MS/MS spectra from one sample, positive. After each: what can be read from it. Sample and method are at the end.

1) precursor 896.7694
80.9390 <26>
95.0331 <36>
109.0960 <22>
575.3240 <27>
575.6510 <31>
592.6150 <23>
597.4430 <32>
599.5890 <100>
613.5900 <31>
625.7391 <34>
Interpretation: Ion formula probably C57H102NO6+. Eluted at 43.8 min.

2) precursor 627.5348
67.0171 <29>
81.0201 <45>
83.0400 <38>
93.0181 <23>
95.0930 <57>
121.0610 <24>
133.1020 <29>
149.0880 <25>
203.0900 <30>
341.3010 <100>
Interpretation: Ion formula probably C41H71O4+. Some main peaks are unassigned, so the spectrum may be mixed. Eluted at 43.9 min.

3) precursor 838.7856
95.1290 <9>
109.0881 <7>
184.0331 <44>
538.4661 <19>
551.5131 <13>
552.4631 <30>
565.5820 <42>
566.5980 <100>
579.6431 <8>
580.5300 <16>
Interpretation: Ion formula probably C52H104NO6+. Eluted at 43.8 min.

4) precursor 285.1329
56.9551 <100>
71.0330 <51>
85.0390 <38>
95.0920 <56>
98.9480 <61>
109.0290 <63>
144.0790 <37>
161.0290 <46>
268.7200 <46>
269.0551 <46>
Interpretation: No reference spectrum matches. No confident formula. Eluted at 44.0 min.

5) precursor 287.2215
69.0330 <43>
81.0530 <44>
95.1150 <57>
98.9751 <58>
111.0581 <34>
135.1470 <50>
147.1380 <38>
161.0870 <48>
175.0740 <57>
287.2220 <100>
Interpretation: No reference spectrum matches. No confident formula. Eluted at 43.9 min.

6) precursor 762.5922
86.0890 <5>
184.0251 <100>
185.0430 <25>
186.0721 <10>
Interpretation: Ion formula probably C42H83NO8P+. What was isolated is the M+2 isotope of that ion. Eluted at 43.9 min.

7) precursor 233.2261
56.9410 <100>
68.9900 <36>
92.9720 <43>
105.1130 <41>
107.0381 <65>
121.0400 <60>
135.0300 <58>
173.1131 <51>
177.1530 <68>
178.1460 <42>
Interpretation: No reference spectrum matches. No confident formula. Eluted at 44.1 min.

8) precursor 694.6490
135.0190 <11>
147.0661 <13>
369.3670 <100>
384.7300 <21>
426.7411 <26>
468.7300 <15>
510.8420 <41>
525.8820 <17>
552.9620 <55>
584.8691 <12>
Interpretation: Ion formula probably C47H84NO2+. This scan alone may not settle the call. Some main peaks are unassigned, so the spectrum may be mixed. Eluted at 43.8 min.

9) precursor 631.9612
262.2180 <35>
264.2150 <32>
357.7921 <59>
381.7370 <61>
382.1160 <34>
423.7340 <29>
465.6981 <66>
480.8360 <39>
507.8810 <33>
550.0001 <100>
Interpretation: Likely inorganic or metal-containing ion. Eluted at 43.9 min.

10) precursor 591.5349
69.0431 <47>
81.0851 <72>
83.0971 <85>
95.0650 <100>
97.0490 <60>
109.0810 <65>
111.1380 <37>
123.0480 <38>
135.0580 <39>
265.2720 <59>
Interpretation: Ion formula probably C38H71O4+. Eluted at 43.9 min.

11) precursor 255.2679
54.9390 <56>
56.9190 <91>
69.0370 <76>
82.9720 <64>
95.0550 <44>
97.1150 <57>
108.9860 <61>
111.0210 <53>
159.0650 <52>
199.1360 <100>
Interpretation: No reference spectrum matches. No confident formula. Eluted at 44.0 min.

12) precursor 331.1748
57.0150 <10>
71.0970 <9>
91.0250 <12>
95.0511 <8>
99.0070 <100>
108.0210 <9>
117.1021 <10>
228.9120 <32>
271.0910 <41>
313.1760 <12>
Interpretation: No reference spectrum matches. No confident formula. Eluted at 44.0 min.

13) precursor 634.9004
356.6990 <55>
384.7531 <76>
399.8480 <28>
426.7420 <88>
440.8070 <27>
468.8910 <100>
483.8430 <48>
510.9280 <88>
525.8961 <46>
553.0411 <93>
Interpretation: Likely inorganic or metal-containing ion. Eluted at 44.0 min.

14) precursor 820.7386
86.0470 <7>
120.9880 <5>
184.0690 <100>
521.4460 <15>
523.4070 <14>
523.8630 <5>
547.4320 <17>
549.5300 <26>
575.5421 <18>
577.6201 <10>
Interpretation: Ion formula probably C51H98NO6+. Some main peaks are unassigned, so the spectrum may be mixed. Eluted at 43.8 min.

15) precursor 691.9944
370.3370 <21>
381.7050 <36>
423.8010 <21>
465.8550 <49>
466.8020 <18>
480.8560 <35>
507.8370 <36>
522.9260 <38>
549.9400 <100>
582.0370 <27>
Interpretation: Likely inorganic or metal-containing ion. Eluted at 44.0 min.

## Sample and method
Organism or sample type: Homo sapiens
Instrument: Orbitrap Eclipse
Material: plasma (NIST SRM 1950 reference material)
Method: MS/MS in quadrupole linear ion trap
Title: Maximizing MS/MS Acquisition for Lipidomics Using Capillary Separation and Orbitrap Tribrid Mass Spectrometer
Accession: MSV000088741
